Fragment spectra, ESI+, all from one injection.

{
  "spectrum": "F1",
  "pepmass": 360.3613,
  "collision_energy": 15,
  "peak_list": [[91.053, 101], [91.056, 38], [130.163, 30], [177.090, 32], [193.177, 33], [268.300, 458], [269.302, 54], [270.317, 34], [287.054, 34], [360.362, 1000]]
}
Fragments: 270.317 C18H40N+, 268.300 C18H38N+, 91.056 C7H7+, 91.053 C7H7+. [M]+ of C25H46N; a weak lead is Cetalkonium, CCCCCCCCCCCCCCCC[N+](C)(C)Cc1ccccc1 or something close to it. RT = 10.3 min.
Possible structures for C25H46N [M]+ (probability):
  62% Cetalkonium, CCCCCCCCCCCCCCCC[N+](C)(C)Cc1ccccc1
  38% none of these

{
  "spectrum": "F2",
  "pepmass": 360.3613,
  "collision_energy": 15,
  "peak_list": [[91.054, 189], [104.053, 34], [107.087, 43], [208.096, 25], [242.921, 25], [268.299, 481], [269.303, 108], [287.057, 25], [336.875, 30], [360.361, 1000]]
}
Fragments: 268.299 C18H38N+, 91.054 C7H7+. [M]+ of C25H46N; a weak lead is Cetalkonium, CCCCCCCCCCCCCCCC[N+](C)(C)Cc1ccccc1 or something close to it. Likely class: Benzene and substituted derivatives. RT = 10.3 min.
Possible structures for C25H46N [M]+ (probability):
  62% Cetalkonium, CCCCCCCCCCCCCCCC[N+](C)(C)Cc1ccccc1
  38% none of these

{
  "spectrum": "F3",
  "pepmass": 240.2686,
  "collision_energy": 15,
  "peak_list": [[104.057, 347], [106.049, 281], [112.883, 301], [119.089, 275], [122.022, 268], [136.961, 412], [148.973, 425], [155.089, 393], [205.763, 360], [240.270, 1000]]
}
Composition C16H34N+; not identified further. May be an in-source fragment. Some main peaks are unassigned, so the spectrum may be mixed. RT = 10.3 min

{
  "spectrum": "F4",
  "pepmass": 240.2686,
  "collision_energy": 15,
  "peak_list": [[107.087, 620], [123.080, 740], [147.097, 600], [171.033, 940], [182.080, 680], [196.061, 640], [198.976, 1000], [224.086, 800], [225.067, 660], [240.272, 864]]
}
Composition C16H34N+; not identified further. May be an in-source fragment. Some main peaks are unassigned, so the spectrum may be mixed. RT = 10.3 min

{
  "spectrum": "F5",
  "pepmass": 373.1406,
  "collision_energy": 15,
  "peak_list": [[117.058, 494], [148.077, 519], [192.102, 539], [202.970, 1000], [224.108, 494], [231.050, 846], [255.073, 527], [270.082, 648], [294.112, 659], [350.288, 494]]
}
No annotation. RT = 10.4 min

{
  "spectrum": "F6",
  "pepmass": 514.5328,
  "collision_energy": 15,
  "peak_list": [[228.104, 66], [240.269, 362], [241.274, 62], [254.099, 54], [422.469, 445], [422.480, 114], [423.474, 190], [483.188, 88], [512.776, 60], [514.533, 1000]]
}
Best ion formula, uncertain: C36H68N+. RT = 10.4 min.
Possible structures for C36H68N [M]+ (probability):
  29% benzyl-methyl-di(tetradecyl)azanium, CCCCCCCCCCCCCC[N+](C)(CCCCCCCCCCCCCC)Cc1ccccc1
  71% none of these

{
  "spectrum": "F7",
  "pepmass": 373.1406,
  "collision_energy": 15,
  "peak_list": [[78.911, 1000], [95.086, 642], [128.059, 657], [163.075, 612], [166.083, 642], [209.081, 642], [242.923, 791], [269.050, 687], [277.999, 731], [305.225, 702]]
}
By mass alone: 95.086 C7H11+. RT = 10.4 min

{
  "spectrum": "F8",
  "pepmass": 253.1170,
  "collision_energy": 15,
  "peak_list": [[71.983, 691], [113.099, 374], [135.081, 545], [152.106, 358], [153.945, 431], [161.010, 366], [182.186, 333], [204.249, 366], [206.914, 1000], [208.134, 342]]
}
No confident match or formula. RT = 10.4 min

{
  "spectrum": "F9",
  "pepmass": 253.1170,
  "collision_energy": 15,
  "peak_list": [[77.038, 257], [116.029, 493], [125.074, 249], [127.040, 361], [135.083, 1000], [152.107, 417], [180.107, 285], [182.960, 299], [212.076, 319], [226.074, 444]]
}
Not annotated. RT = 10.4 min

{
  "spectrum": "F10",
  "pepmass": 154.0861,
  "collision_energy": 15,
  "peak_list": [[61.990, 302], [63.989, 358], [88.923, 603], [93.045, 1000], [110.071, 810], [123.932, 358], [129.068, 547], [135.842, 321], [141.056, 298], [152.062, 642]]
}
Best ion formula, uncertain: C8H12NO2+. Some main peaks are unassigned, so the spectrum may be mixed. RT = 10.4 min

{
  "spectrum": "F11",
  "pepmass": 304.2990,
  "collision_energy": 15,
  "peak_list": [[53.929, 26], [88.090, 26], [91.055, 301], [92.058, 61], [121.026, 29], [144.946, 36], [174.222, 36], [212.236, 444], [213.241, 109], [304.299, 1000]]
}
Main product ions: 212.236 C14H30N+, 91.055 C7H7+. [M]+ of C21H38N; a weak lead is Benzododecinium, CCCCCCCCCCCC[N+](C)(C)Cc1ccccc1 or something close to it. Likely class: Benzene and substituted derivatives. RT = 10.4 min.
Possible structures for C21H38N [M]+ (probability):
  62% Benzododecinium, CCCCCCCCCCCC[N+](C)(C)Cc1ccccc1
  38% none of these

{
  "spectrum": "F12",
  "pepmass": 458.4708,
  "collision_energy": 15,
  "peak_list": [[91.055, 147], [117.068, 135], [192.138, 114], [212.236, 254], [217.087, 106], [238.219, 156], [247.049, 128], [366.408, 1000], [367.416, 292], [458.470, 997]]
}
[M]+ of C32H60N; a weak lead is benzyl-didodecyl-methylazanium, CCCCCCCCCCCC[N+](C)(CCCCCCCCCCCC)Cc1ccccc1 or something close to it. Likely class: Benzene and substituted derivatives. RT = 10.4 min.
Possible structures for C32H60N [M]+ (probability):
  51% benzyl-didodecyl-methylazanium, CCCCCCCCCCCC[N+](C)(CCCCCCCCCCCC)Cc1ccccc1
  49% none of these

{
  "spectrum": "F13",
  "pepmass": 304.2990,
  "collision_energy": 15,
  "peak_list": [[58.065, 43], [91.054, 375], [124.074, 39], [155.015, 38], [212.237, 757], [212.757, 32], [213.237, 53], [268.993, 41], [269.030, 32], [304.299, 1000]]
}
[M]+ of C21H38N; a weak lead is Benzododecinium, CCCCCCCCCCCC[N+](C)(C)Cc1ccccc1 or something close to it. Likely class: Benzene and substituted derivatives. A better scan would help confirm this. RT = 10.4 min.
Possible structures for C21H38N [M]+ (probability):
  58% Benzododecinium, CCCCCCCCCCCC[N+](C)(C)Cc1ccccc1
  42% none of these

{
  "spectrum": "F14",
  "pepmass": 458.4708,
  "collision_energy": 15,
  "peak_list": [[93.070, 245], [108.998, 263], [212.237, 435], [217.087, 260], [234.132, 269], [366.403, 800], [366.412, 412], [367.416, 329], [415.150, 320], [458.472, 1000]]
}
Peaks explained: 366.412 C25H52N+, 212.237 C14H30N+. Likely formula C32H60N ([M]+, ion C32H60N+). Some main peaks are unassigned, so the spectrum may be mixed. RT = 10.4 min

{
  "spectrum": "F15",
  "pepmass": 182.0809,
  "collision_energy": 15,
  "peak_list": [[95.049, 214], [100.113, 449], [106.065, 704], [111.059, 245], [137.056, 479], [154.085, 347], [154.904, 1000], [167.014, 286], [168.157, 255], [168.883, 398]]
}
Best ion formula, uncertain: C9H12NO3+. This spectrum alone may not be enough to confirm it. Some main peaks are unassigned, so the spectrum may be mixed. RT = 10.5 min

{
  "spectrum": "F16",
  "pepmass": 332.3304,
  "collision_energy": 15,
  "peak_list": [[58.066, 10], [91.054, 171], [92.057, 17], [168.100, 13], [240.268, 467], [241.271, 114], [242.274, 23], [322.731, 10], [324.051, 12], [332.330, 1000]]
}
Benzyl-dimethyl-tetradecylammonium, CCCCCCCCCCCCCC[N+](C)(C)Cc1ccccc1 or a close isomer (C23H42N, [M]+). Likely class: Benzene and substituted derivatives. A better scan would help confirm this. RT = 10.5 min.
Possible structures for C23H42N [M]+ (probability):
  90% Benzyl-dimethyl-tetradecylammonium, CCCCCCCCCCCCCC[N+](C)(C)Cc1ccccc1
  10% none of these

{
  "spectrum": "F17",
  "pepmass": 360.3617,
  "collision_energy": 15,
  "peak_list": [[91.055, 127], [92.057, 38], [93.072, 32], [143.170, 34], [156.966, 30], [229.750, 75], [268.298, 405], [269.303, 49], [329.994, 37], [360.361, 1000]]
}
[M]+ of C25H46N; a weak lead is Cetalkonium, CCCCCCCCCCCCCCCC[N+](C)(C)Cc1ccccc1 or something close to it. Likely class: Benzene and substituted derivatives. RT = 10.5 min.
Possible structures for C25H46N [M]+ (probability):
  62% Cetalkonium, CCCCCCCCCCCCCCCC[N+](C)(C)Cc1ccccc1
  38% none of these

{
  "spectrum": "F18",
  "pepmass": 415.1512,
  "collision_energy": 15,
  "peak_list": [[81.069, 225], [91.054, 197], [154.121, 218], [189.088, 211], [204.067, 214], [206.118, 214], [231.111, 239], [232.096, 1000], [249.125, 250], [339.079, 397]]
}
Ranked ion formulas (unconfirmed): C18H27N2O7S+ (score 0.09, explains 100%). RT = 10.5 min

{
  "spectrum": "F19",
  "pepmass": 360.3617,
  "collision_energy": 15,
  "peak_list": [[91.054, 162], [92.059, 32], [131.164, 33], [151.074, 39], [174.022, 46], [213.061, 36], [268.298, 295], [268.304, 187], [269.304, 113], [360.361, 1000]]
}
Fragments: 268.298 C18H38N+, 91.054 C7H7+. [M]+ of C25H46N; a weak lead is Cetalkonium, CCCCCCCCCCCCCCCC[N+](C)(C)Cc1ccccc1 or something close to it. Likely class: Benzene and substituted derivatives. RT = 10.5 min.
Possible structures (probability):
  62% Cetalkonium, CCCCCCCCCCCCCCCC[N+](C)(C)Cc1ccccc1 as [M]+
  5% N-benzyloctadecan-1-amine, CCCCCCCCCCCCCCCCCCNCc1ccccc1 as [M+H]+
  3% benzyl-ethyl-methyl-pentadecylazanium, CCCCCCCCCCCCCCC[N+](C)(CC)Cc1ccccc1 as [M]+
  30% none of these

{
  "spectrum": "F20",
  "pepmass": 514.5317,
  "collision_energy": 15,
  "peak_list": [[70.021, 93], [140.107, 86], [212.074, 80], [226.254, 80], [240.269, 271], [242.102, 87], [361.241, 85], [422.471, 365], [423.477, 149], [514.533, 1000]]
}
Ranked ion formulas (unconfirmed): C36H68N+ (score 0.17, explains 33%). RT = 10.5 min

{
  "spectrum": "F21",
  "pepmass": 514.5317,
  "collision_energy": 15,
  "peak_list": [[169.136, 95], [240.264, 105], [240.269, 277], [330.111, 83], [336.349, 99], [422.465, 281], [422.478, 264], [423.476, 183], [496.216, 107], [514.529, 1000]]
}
Ranked ion formulas (unconfirmed): C36H68N+ (score 0.12, explains 31%). RT = 10.5 min

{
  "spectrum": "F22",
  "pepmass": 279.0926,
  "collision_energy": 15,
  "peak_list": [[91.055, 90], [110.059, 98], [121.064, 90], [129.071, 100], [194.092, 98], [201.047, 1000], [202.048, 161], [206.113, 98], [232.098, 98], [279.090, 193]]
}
[M+H]+ of C18H15OP; best candidate, uncertain: Triphenylphosphine oxide, O=P(c1ccccc1)(c1ccccc1)c1ccccc1. RT = 10.5 min.
Possible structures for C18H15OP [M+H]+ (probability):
  62% Triphenylphosphine oxide, O=P(c1ccccc1)(c1ccccc1)c1ccccc1
  38% none of these

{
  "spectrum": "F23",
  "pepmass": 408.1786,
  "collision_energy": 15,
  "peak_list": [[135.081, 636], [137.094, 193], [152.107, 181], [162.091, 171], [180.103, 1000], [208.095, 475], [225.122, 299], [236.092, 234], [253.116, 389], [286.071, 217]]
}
Ranked ion formulas (unconfirmed): C16H30N3O7S+ (score 0.08, explains 88%). RT = 10.6 min

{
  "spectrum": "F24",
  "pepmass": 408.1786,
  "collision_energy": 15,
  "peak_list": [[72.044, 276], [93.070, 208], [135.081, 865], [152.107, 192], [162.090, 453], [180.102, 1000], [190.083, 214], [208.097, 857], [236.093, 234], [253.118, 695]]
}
Ranked ion formulas (unconfirmed): C16H30N3O7S+ (score 0.09, explains 96%). By mass alone: 72.044 C3H6NO+. RT = 10.6 min

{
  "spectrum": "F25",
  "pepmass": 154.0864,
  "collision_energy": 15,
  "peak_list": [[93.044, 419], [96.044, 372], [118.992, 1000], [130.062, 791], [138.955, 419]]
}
Best ion formula, uncertain: C8H12NO2+. A better scan would help confirm this. Some main peaks are unassigned, so the spectrum may be mixed. RT = 10.6 min

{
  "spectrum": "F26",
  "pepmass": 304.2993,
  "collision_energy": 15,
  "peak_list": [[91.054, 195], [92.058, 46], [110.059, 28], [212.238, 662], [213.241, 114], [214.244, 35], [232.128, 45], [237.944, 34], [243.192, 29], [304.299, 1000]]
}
[M]+ of C21H38N; a weak lead is Benzododecinium, CCCCCCCCCCCC[N+](C)(C)Cc1ccccc1 or something close to it. A better scan would help confirm this. RT = 10.6 min.
Possible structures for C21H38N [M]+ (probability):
  58% Benzododecinium, CCCCCCCCCCCC[N+](C)(C)Cc1ccccc1
  4% benzyl-decyl-diethylazanium, CCCCCCCCCC[N+](CC)(CC)Cc1ccccc1
  38% none of these

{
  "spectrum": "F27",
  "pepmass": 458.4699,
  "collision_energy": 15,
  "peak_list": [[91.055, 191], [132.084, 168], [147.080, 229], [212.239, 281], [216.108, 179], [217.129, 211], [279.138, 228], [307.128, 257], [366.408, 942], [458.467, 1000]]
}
Assigned ions: 366.408 C25H52N+, 91.055 C7H7+. Likely formula C32H60N ([M]+, ion C32H60N+). Some main peaks are unassigned, so the spectrum may be mixed. RT = 10.6 min

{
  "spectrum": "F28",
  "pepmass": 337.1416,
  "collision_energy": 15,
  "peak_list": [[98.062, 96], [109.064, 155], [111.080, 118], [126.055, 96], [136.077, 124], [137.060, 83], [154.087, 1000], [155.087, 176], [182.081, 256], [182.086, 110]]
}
Ranked ion formulas (unconfirmed): C13H25N2O6S+ (score 0.12, explains 89%). By mass alone: 154.087 C8H12NO2+. RT = 10.6 min

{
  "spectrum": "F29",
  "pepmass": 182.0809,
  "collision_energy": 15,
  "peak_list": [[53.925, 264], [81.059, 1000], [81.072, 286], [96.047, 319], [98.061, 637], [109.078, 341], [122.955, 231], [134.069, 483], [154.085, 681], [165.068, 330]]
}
Ranked ion formulas (unconfirmed): C9H12NO3+ (score 0.39, explains 32%). Precursor loses CO to 154.085. RT = 10.6 min

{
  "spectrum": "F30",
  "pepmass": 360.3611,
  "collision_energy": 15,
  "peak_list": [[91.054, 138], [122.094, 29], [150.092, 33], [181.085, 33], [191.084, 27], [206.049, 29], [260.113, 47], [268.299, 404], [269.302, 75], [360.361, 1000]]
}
[M]+ of C25H46N; a weak lead is Cetalkonium, CCCCCCCCCCCCCCCC[N+](C)(C)Cc1ccccc1 or something close to it. Likely class: Benzene and substituted derivatives. RT = 10.6 min.
Possible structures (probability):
  62% Cetalkonium, CCCCCCCCCCCCCCCC[N+](C)(C)Cc1ccccc1 as [M]+
  3% N-benzyloctadecan-1-amine, CCCCCCCCCCCCCCCCCCNCc1ccccc1 as [M+H]+
  35% none of these

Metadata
Instrument: Waters SYNAPT G2-S
